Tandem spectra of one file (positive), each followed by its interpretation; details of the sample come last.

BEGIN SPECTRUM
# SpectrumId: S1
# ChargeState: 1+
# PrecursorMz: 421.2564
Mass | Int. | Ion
107.0493 | 10 | 
125.0598 | 61 | C7H9O2+
135.0442 | 20 | C8H7O2+
153.0548 | 125 | C8H9O3+
171.0654 | 469 | C8H11O4+
227.1282 | 70 | C12H19O4+
249.1096 | 23 | C12H18NaO4+
309.1304 | 56 | C14H22NaO6+
361.2354 | 67 | C20H34NaO4+ loss of C2H4O2
421.2564 | 999 | precursor
END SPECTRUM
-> Ion C22H38NaO6+, likely [M+Na]+ of C22H38O6; structure open. Elutes at 5.7 min.

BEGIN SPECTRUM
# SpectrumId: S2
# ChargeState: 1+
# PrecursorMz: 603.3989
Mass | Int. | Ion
223.1447 | 155 | 
247.1538 | 60 | C12H23O5+
269.1491 | 93 | 
292.1535 | 78 | 
293.1580 | 77 | C13H25O7+
325.2118 | 214 | 
491.2769 | 76 | C24H40N2NaO7+
521.3958 | 123 | 
543.3779 | 451 | C30H52N2NaO5+ loss of C2H4O2
603.3941 | 999 | precursor
END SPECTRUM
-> Ion C32H56N2NaO7+, likely [M+Na]+ of C32H56N2O7; structure open. This scan alone may not settle the call. Elutes at 5.7 min.

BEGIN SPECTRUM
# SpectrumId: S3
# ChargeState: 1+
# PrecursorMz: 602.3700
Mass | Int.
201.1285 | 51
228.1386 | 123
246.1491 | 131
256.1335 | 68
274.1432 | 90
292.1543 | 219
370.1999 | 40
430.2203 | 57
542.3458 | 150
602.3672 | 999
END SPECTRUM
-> Neutral losses: C2H4O2 to 542.3458. Ranked ion formulas (unconfirmed): C34H52NO8+, score 0.16. Elutes at 5.7 min.

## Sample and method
Organism or sample type: Bacillus subtilis
Mass spectrometer: Q Exactive
Study design: Bacillus subtilis ALBA01 was compared before (pre-ST) and after (post-ST) coculture with the soil fungus Setophoma terrestris, along with a B. subtilis 3610 wild type and a surfactin (srfAA) knockout. Cells and cell-free supernatants were profiled by LC-MS/MS to find metabolite differences, notably lipopeptides.
This injection: medium: LB
Project: Bacilus subtilis fungus interaction II
Repository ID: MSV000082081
